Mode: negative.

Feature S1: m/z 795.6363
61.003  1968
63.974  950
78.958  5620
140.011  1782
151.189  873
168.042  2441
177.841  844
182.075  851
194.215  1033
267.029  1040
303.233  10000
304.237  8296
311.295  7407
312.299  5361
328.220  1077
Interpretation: Best ion formula, uncertain: C46H88N2O6P-. This scan alone may not settle the call. The spectrum may be mixed. Observed at 11.4 min.

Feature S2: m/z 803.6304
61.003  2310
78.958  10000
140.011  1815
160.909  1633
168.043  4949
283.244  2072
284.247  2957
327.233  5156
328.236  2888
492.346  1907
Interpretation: Composition C44H88N2O8P-; not identified further. The spectrum may be mixed. Observed at 11.4 min.

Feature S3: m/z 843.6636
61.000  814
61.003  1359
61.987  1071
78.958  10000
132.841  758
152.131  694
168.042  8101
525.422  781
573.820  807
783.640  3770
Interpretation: Composition C47H92N2O8P-; not identified further. This scan alone may not settle the call. Observed at 11.4 min.

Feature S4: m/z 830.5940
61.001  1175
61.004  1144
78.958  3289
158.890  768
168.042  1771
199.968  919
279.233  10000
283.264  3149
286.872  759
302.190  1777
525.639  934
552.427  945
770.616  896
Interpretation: Composition C45H85NO10P-; not identified further. This scan alone may not settle the call. Observed at 11.4 min.

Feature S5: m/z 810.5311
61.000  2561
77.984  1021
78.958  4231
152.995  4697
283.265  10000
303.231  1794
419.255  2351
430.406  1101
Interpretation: Composition C44H77NO10P-; not identified further. Observed at 11.5 min.

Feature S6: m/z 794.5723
61.003  2759
78.958  2893
195.896  1582
217.257  1680
283.264  4561 (C18H35O2-)
303.234  10000 (C20H31O2-)
311.296  6167 (C20H39O2-)
313.753  1528
379.731  1620
455.806  1598
494.341  1827 (C28H49NO4P-)
621.389  1934
Interpretation: Ion C45H81NO8P-, likely [M-H]- of C45H82NO8P; structure open. Likely class: Glycerophospholipids. This scan alone may not settle the call. Estimated probability 0.83. Observed at 11.5 min.

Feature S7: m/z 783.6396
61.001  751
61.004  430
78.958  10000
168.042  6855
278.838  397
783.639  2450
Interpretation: Best ion formula, uncertain: C45H88N2O6P-. Observed at 11.6 min.

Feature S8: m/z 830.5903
61.000  1190
61.003  1989
65.948  1072
78.958  1504
98.118  1026
252.731  1322
252.764  1087
279.233  10000 (C18H31O2-)
283.264  3247 (C18H35O2-)
302.234  2673 (C16H32NO4-)
303.230  2479
310.978  1152
323.390  1158
Interpretation: Composition C45H85NO10P-; not identified further. This scan alone may not settle the call. Estimated probability 0.97. Observed at 11.6 min.

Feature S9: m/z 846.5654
59.013  2496
61.008  1625
78.958  1876
89.023  2700
154.832  661
183.997  660
288.236  840
302.242  1918
303.233  10000
492.346  953 (C23H52NNaO6P-)
704.598  864 (C45H79NNaO3-)
709.767  1028
Interpretation: Probably PE O-40:5, C45H82NO7P, as [M-H+HCOONa]-. Another ion of the same compound would help confirm this. Estimated probability 0.87. Observed at 11.7 min.

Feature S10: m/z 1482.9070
158.045  3765
251.145  1985 (C18H19O-)
253.894  1887
279.234  2876 (C18H31O2-)
302.191  3599 (C22H24N-)
306.083  10000
555.438  2629
Interpretation: [M-H]- of C73H133N3O27; a weak lead is CCCCCCCCCCCCCC=CC(O)C(COC1OC(CO)C(OC2OC(CO)C(OC3OC(CO)C(O)C(O)C3NC(C)=O)C(OC3(C(=O)O)CC(O)C(NC(=O)CO)C(C(O)C(O)CO)O3)C2O)C(O)C1O)NC(=O)CCCCCCCCCCCCCCCCCCCCCCC or something close to it. This scan alone may not settle the call. Estimated probability 0.51. Observed at 11.7 min.
Possible structures for C73H133N3O27 [M-H]- (probability): CCCCCCCCCCCCCC=CC(O)C(COC1OC(CO)C(OC2OC(CO)C(OC3OC(CO)C(O)C(O)C3NC(C)=O)C(OC3(C(=O)O)CC(O)C(NC(=O)CO)C(C(O)C(O)CO)O3)C2O)C(O)C1O)NC(=O)CCCCCCCCCCCCCCCCCCCCCCC: 0.14 | not listed: 0.86

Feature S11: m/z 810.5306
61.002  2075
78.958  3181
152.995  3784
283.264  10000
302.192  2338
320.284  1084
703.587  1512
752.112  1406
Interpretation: Composition C44H77NO10P-; not identified further. Observed at 11.7 min.

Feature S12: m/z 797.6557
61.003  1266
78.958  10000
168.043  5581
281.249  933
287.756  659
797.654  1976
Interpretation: Best ion formula, uncertain: C46H90N2O6P-. Observed at 11.7 min.

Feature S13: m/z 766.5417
61.009  1992
72.092  1337
78.958  1765
158.952  1131
263.207  1537
282.014  1243
283.266  8203 (C18H35O2-)
302.188  3198
303.234  10000 (C20H31O2-)
435.372  1322
445.544  1268
497.120  1422
712.986  2031
Interpretation: Probably PE 38:4, C43H78NO8P, as [M-H]-. Estimated probability 0.77. Observed at 11.7 min.

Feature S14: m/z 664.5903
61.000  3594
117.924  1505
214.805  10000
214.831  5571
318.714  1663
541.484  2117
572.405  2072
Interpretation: Reads as inorganic or metal-containing ion. Estimated probability 0.65. Observed at 12.0 min.

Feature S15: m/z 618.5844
61.005  1104
235.207  4221 (C16H27O-)
261.222  2422
302.237  1251
321.316  2505 (C22H41O-)
338.342  1598
362.341  956
364.359  10000 (C24H46NO-)
380.354  1775 (C24H46NO2-)
570.561  731
618.585  2615 (C40H76NO3- (precursor))
Interpretation: Tentatively the lipid Cer 40:2;O2 (C40H77NO3, [M-H]-). Estimated probability 0.64. Observed at 12.0 min.

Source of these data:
Organism or sample type: Mus musculus
Mass spectrometer: Thermo Q Exactive HF-X Orbitrap
Method: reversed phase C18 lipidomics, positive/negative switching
Material: liver
Genotype: p53 K316P mutant
Strain: C57BL/6J
Extract: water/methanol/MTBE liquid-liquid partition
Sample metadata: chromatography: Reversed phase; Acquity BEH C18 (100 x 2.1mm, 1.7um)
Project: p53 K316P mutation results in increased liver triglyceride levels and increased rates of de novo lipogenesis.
